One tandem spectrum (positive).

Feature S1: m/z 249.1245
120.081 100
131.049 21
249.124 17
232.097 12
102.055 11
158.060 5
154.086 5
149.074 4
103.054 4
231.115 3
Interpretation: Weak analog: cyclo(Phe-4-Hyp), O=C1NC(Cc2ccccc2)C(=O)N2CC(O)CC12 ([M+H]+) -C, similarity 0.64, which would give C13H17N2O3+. Formula candidates: C13H17N2O3+ (score 0.80, explains 79%). Top candidate: [M+H]+ of C13H16N2O3. Assuming C13H17N2O3+: fragments: 232.097 C13H14NO3+, 158.060 C10H8NO+, 154.086 C8H12NO2+, 131.049 C9H7O+, 120.081 C8H10N+, 103.054 C8H7+, 102.055 C4H8NO2+. Mass differences fit NH3 to 232.097, C5H7NO3 to 120.081. RT = 2.5 min

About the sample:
Instrument: Q Exactive
Method: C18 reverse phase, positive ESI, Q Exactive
Run type: blank
Title: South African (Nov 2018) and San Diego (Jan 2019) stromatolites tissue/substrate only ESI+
